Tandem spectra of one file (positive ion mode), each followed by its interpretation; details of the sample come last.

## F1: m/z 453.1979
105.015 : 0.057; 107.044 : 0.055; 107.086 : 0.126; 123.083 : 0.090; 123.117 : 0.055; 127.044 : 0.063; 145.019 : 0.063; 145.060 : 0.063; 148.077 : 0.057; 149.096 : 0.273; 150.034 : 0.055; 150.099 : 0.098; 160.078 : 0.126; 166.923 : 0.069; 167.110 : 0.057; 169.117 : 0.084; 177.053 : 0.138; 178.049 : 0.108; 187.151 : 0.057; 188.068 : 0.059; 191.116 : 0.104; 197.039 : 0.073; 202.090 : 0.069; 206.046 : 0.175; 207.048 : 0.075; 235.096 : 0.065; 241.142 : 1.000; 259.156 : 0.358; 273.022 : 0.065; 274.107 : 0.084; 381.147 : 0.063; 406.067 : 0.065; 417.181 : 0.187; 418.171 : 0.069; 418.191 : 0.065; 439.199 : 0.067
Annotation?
Fragments with one fitting formula: 145.060 C5H9N2O3+, 123.117 C9H15+, 107.086 C8H11+. It comes off at 1.6 min.

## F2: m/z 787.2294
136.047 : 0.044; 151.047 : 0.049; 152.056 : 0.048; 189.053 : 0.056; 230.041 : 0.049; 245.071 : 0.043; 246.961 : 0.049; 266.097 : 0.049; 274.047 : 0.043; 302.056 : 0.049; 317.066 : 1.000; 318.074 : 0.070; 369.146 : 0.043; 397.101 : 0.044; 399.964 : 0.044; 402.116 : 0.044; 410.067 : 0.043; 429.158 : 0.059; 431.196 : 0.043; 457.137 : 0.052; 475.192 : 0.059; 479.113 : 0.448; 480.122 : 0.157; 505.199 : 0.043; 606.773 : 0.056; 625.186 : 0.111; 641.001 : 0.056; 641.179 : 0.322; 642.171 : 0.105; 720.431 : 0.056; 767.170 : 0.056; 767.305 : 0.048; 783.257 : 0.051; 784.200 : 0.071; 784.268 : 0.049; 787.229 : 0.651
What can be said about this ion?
Tentatively COc1cc(-c2oc3cc(OC4OC(COC5OC(C)C(O)C(O)C5O)C(O)C(O)C4O)cc(O)c3c(=O)c2OC2OC(CO)C(O)C(O)C2O)ccc1O or a related isomer (C34H42O21, [M+H]+). Class: Flavonoids. It comes off at 1.9 min.
Annotated peaks: 317.066 C16H13O7+ | 369.146 C25H21O3+ | 429.158 C16H29O13+ | 475.192 C25H31O9+ | 787.229 C34H43O21+ precursor
Chance of each structure for C34H42O21 [M+H]+: COc1ccc(-c2oc3cc(OC4OC(CO)C(O)C(O)C4O)cc(O)c3c(=O)c2OC2OC(COC3OC(C)C(O)C(O)C3O)C(O)C(O)C2O)cc1O (19%) | COc1cc(-c2oc3cc(OC4OC(CO)C(O)C(O)C4O)cc(O)c3c(=O)c2OC2OC(COC3OC(C)C(O)C(O)C3O)C(O)C(O)C2O)ccc1O (14%) | COc1cc(-c2oc3cc(OC4OC(COC5OC(C)C(O)C(O)C5O)C(O)C(O)C4O)cc(O)c3c(=O)c2OC2OC(CO)C(O)C(O)C2O)ccc1O (13%) | not listed (54%)

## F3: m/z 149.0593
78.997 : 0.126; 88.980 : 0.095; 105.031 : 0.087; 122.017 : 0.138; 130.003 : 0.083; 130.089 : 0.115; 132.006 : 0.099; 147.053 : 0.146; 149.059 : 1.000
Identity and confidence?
Tentative composition C9H9O2+. It comes off at 0.6 min.

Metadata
Organism or sample type: Citrus sinensis
Acquired on: maXis 4G
Preparation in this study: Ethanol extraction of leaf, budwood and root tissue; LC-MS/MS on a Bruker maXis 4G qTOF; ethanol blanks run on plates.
Extract: ethanol
Material: Leaf
Disease rating: 3
Genotype: rootstock Swingle
Health: Sick
Setting: orchard grove
Strain: Hamlin scion
Data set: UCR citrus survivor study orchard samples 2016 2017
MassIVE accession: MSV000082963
